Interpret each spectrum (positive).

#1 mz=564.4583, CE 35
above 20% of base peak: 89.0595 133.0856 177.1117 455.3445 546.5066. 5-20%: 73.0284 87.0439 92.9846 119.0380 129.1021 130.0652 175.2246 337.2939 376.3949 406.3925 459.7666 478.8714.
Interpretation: Best ion formula, uncertain: C32H59N4O4+. The selected precursor is its M+1 isotope peak. The spectrum may be mixed. RT 2.9 min.

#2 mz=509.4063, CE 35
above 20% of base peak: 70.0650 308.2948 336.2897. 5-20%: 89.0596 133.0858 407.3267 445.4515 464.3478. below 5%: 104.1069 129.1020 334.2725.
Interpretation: Low-mass fragments fit 89.0596 C4H9O2+, 70.0650 C4H8N+. Possible markers: 70.0650 (proline immonium). Tentative formulas, best first: C28H53N4O4+ (75% of fragment height). RT 2.7 min.

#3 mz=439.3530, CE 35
above 20% of base peak: 70.0650 [C4H8N+]. 5-20%: 71.0854 [C5H11+] 89.0596 133.0858 239.1487 240.1521 308.2949 [C20H38NO+] 336.2894 [C21H38NO2+] 422.3568. below 5%: 90.0630 134.0892.
Interpretation: Best ion formula, uncertain: C25H47N2O4+. RT 3.0 min.

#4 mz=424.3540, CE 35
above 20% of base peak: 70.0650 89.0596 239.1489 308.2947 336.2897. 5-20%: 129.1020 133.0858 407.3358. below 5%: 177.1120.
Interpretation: Low-mass fragments fit 129.1020 C6H13N2O+, 89.0596 C4H9O2+, 70.0650 C4H8N+. Possible markers: 89.0596 (polyethylene glycol unit), 70.0650 (proline immonium). RT 2.7 min.

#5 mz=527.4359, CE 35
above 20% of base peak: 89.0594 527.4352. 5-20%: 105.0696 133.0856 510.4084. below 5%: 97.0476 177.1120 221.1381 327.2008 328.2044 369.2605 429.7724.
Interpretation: Mass differences fit NH3 to 510.4084. Low-mass fragments fit 105.0696 C8H9+, 89.0594 C4H9O2+. Possible markers: 89.0594 (polyethylene glycol unit). The spectrum may be mixed. RT 2.8 min.

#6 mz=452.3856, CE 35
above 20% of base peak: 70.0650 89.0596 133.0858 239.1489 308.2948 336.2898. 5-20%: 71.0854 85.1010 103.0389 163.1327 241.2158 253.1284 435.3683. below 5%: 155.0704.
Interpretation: Low-mass fragments fit 163.1327 C8H19O3+, 103.0389 C4H7O3+, 89.0596 C4H9O2+, 85.1010 C6H13+, 71.0854 C5H11+, 70.0650 C4H8N+. Possible markers: 89.0596 (polyethylene glycol unit), 70.0650 (proline immonium). The spectrum may be mixed. RT 3.0 min.

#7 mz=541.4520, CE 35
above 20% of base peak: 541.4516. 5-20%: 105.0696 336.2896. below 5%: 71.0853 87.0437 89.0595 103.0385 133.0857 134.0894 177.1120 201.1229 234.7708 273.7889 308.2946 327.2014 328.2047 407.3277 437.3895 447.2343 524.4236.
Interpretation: Mass differences fit NH3 to 524.4236. Low-mass fragments fit 105.0696 C8H9+, 103.0385 C4H7O3+, 89.0595 C4H9O2+, 87.0437 C4H7O2+, 71.0853 C5H11+. Possible markers: 89.0595 (polyethylene glycol unit). RT 2.8 min.

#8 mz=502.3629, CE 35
above 20% of base peak: 502.3621 [C27H49N3NaO4+ (precursor)]. below 5%: 70.0650 [C4H8N+] 87.9688 89.0223 [C3H5O3+] 105.0697 [C8H9+] 106.0732 123.0244 342.0056 392.1263 403.2930 [C22H40N2NaO3+ (C5H9NO lost)] 457.3468.
Interpretation: Best ion formula, uncertain: C27H49N3NaO4+. Another ion of the same compound would help confirm this. RT 2.7 min.

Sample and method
Species: Homo sapiens
Acquired on: Obitrap ID-X Tribrid
Decomposition stage: Skeletonised
Material: tibial bone
Clinical group: deceased body donor
Time: 834 days post-mortem
Method: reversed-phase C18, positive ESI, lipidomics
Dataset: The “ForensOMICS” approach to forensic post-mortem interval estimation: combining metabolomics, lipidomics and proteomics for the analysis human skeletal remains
